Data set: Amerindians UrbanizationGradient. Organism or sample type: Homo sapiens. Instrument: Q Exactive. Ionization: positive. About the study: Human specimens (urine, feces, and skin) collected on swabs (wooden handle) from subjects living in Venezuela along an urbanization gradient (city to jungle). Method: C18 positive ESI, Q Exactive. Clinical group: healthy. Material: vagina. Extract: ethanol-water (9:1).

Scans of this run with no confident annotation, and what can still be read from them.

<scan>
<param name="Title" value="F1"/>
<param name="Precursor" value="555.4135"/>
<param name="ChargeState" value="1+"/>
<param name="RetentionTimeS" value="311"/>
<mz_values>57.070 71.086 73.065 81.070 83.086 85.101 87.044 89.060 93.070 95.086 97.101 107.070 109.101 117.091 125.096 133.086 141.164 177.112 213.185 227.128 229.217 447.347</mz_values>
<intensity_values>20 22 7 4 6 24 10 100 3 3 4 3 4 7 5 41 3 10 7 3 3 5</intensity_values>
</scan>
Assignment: Low-mass fragments fit 89.060 C4H9O2+, 87.044 C4H7O2+, 85.101 C6H13+, 83.086 C6H11+, 73.065 C4H9O+, 71.086 C5H11+, 57.070 C4H9+. Possible markers: 89.060 (polyethylene glycol unit).

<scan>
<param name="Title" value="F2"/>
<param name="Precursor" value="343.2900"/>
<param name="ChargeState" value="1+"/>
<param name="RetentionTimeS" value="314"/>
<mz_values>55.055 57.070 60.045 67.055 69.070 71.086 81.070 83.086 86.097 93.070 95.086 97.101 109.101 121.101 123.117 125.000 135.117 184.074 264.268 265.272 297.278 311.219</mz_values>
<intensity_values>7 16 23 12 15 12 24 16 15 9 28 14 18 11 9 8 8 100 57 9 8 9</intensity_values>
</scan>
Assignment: Low-mass fragments fit 135.117 C10H15+, 123.117 C9H15+, 109.101 C8H13+, 97.101 C7H13+, 95.086 C7H11+, 93.070 C7H9+, 86.097 C5H12N+, 83.086 C6H11+, 81.070 C6H9+, 71.086 C5H11+, 69.070 C5H9+, 67.055 C5H7+, 60.045 C2H6NO+, 57.070 C4H9+, 55.055 C4H7+.

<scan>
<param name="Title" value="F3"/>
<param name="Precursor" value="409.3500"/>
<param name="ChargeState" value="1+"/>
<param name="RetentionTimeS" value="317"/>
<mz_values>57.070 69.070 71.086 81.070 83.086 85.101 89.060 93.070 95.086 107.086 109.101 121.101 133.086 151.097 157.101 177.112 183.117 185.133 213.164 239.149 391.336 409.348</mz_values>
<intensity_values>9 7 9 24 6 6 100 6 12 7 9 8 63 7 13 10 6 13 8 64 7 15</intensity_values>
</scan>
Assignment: Low-mass fragments fit 157.101 C12H13+, 109.101 C8H13+, 107.086 C8H11+, 95.086 C7H11+, 93.070 C7H9+, 89.060 C4H9O2+, 85.101 C6H13+, 83.086 C6H11+, 81.070 C6H9+, 71.086 C5H11+, 69.070 C5H9+, 57.070 C4H9+. Possible markers: 89.060 (polyethylene glycol unit).

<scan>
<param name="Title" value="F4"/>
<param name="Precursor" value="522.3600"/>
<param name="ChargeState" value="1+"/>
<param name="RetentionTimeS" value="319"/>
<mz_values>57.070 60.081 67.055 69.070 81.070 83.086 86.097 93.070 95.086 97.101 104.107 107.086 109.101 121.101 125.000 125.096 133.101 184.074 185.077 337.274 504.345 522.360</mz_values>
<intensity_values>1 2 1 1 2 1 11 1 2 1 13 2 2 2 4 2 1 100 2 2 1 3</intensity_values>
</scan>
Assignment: Low-mass fragments fit 104.107 C5H14NO+, 86.097 C5H12N+.

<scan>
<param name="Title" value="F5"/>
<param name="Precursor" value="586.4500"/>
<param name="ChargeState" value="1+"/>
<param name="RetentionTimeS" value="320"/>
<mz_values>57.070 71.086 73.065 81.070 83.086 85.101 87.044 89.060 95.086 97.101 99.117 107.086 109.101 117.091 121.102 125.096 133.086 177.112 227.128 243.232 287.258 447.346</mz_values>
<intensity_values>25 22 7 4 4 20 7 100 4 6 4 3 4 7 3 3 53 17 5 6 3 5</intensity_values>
<assignment>"C4H9+" "C5H11+" "C4H9O+" "C6H9+" "C6H11+" "C6H13+" "C4H7O2+" "C4H9O2+" "" "C7H13+" "C7H15+" "" "" "C6H13O2+" "" "" "" "C8H17O4+" "C12H19O4+" "C15H31O2+" "" ""</assignment>
</scan>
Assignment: [M+NH4]+ of C29H60O10; a weak lead is CCCCCCCCCCCOCCOCCOCCOCCOCCOCCOCCOCCOCCO or something close to it. Likely class: Organooxygen compounds. (p = 0.61).
Chance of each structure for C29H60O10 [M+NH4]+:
61% CCCCCCCCCCCOCCOCCOCCOCCOCCOCCOCCOCCOCCO
39% not listed

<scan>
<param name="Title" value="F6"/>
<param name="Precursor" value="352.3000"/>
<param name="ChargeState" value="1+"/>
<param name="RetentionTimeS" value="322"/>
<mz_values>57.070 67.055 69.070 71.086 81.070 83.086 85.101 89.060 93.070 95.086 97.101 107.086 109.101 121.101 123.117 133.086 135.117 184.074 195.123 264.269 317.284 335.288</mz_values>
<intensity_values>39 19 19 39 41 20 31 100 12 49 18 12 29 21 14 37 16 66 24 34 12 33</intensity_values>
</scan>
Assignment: Low-mass fragments fit 135.117 C10H15+, 123.117 C9H15+, 109.101 C8H13+, 107.086 C8H11+, 97.101 C7H13+, 95.086 C7H11+, 93.070 C7H9+, 89.060 C4H9O2+, 85.101 C6H13+, 83.086 C6H11+, 81.070 C6H9+, 71.086 C5H11+, 69.070 C5H9+, 67.055 C5H7+, 57.070 C4H9+. Possible markers: 89.060 (polyethylene glycol unit).

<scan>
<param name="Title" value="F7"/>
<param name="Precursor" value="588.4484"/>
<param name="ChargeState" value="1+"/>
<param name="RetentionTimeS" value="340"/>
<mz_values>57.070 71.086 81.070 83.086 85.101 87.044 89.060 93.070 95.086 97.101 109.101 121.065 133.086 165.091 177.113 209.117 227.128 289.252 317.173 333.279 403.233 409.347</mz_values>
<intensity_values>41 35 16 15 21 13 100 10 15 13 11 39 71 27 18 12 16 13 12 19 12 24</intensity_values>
<assignment>"C4H9+" "C5H11+" "C6H9+" "C6H11+" "C6H13+" "C4H7O2+" "" "C7H9+" "C7H11+" "C7H13+" "C8H13+" "C8H9O+" "" "C10H13O2+" "" "C12H17O3+" "C12H19O4+" "C20H33O+" "" "" "C20H35O8+" "C29H45O+"</assignment>
</scan>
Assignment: [M+NH4]+ of C32H58O8; a weak lead is CCCCCCCCCCCCc1ccc(OCCOCCOCCOCCOCCOCCOCCO)cc1 or something close to it. (p = 0.51).
Chance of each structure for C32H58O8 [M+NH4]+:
9% CCCCCCCCCCCCc1ccc(OCCOCCOCCOCCOCCOCCOCCO)cc1
3% CCCCCCCCCCC(C)c1ccc(OCCOCCOCCOCCOCCOCCOCCO)cc1 (in silico)
88% not listed

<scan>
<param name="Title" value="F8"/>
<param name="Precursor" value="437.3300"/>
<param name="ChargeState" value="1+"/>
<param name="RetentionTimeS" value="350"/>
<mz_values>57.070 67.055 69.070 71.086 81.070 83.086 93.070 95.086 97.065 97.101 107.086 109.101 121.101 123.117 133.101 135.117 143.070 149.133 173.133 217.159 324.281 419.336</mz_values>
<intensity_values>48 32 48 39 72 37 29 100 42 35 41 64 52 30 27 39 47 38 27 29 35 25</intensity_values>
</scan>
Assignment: Low-mass fragments fit 173.133 C13H17+, 149.133 C11H17+, 135.117 C10H15+, 123.117 C9H15+, 109.101 C8H13+, 107.086 C8H11+, 97.101 C7H13+, 97.065 C6H9O+, 95.086 C7H11+, 93.070 C7H9+, 83.086 C6H11+, 81.070 C6H9+, 71.086 C5H11+, 69.070 C5H9+, 67.055 C5H7+, 57.070 C4H9+.

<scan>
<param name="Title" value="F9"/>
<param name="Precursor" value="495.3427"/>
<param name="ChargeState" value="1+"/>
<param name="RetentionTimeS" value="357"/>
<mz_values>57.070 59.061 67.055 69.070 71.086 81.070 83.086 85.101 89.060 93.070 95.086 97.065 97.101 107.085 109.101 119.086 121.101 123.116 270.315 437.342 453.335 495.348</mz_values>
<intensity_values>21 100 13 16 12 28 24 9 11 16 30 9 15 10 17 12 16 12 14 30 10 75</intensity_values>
<assignment>"C4H9+" "" "C5H7+" "C5H9+" "C5H11+" "C6H9+" "C6H11+" "C6H13+" "" "C7H9+" "C7H11+" "C6H9O+" "C7H13+" "C8H11+" "C8H13+" "C9H11+" "" "C9H15+" "" "" "C28H46NaO3+" "precursor"</assignment>
</scan>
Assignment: Best ion formula, uncertain: C30H48NaO4+. Another ion of the same compound would help confirm this. (p = 0.81)

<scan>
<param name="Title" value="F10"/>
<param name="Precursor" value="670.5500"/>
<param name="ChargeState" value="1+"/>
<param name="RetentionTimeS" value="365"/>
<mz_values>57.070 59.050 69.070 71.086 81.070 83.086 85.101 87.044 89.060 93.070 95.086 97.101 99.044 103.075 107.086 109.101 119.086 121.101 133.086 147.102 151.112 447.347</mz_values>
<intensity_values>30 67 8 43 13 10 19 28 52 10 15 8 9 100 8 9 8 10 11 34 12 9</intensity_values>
<assignment>"C4H9+" "C3H7O+" "C5H9+" "C5H11+" "C6H9+" "C6H11+" "C6H13+" "C4H7O2+" "" "C7H9+" "C7H11+" "C7H13+" "C5H7O2+" "C5H11O2+" "C8H11+" "C8H13+" "C9H11+" "" "" "C7H15O3+" "C10H15O+" ""</assignment>
</scan>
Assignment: Ion C35H76NO10+, likely [M+NH4]+ of C35H72O10; structure open. A better scan would help confirm this. (p = 0.71).
Chance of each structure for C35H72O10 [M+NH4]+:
31% CCCCCCCCCCCCOCC(C)OCC(C)OCC(C)OCC(C)OCC(C)OCCOCCOCCOCCO
69% not listed

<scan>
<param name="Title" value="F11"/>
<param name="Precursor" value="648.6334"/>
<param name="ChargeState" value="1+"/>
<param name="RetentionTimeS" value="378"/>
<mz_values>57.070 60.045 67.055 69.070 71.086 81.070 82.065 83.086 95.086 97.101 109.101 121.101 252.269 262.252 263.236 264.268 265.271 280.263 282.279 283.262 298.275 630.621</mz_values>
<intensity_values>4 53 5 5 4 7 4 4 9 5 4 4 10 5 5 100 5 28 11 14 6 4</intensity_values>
<assignment>"C4H9+" "C2H6NO+" "C5H7+" "C5H9+" "C5H11+" "C6H9+" "C5H8N+" "" "C7H11+" "C7H13+" "" "" "C17H34N+" "C18H32N+" "C18H31O+" "C18H34N+" "" "C18H34NO+" "C18H36NO+" "C18H35O2+" "C18H36NO2+" "C42H80NO2+"</assignment>
</scan>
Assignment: Probably Cer 42:2;O2, C42H81NO3, as [M+H]+. (p = 0.84)

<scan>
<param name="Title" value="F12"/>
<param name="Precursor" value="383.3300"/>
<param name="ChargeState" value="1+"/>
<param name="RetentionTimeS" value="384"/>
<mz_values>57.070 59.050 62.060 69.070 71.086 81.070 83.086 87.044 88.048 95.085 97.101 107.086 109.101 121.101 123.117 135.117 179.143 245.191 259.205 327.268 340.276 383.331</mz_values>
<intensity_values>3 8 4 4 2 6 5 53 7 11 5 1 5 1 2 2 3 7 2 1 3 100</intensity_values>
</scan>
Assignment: Ion formula C27H43O+; adduct and structure open.

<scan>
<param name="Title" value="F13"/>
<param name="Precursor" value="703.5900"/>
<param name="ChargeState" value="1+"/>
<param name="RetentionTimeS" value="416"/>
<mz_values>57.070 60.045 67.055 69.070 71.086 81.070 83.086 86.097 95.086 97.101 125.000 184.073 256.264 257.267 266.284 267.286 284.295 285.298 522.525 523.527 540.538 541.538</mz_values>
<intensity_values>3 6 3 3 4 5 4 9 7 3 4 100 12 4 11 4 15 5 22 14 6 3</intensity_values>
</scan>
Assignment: Mass differences fit C6H12O6 to 523.527. Low-mass fragments fit 95.086 C7H11+, 86.097 C5H12N+, 81.070 C6H9+, 60.045 C2H6NO+.

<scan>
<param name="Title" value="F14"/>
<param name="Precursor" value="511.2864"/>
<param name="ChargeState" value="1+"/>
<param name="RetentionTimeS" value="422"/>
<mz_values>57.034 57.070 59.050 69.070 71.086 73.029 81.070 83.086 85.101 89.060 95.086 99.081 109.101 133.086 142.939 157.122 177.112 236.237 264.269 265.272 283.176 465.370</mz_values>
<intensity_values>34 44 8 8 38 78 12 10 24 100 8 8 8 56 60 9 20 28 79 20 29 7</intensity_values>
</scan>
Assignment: Formula candidates: C22H43N2O11+, score 0.29. Low-mass fragments fit 109.101 C8H13+, 99.081 C6H11O+, 95.086 C7H11+, 89.060 C4H9O2+, 85.101 C6H13+, 83.086 C6H11+, 81.070 C6H9+, 73.029 C3H5O2+, 71.086 C5H11+, 69.070 C5H9+, 59.050 C3H7O+, 57.070 C4H9+, 57.034 C3H5O+. Possible markers: 89.060 (polyethylene glycol unit).

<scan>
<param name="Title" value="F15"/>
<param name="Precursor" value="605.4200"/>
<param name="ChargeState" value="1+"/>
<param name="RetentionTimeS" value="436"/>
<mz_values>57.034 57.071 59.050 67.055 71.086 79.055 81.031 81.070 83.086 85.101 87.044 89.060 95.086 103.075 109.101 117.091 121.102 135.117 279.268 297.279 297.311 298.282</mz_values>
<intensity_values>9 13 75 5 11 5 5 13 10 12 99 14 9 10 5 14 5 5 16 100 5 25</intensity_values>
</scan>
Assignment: Formula candidates: C39H57O5+, score 0.54. The first would be C39H56O5 as [M+H]+. Assuming C39H57O5+: peaks explained: 297.279 C19H37O2+, 279.268 C19H35O+, 135.117 C10H15+, 117.091 C6H13O2+, 109.101 C8H13+, 103.075 C5H11O2+, 95.086 C7H11+, 87.044 C4H7O2+, 85.101 C6H13+, 83.086 C6H11+, 81.070 C6H9+, 79.055 C6H7+, 71.086 C5H11+, 67.055 C5H7+, 59.050 C3H7O+, 57.071 C4H9+, 57.034 C3H5O+.
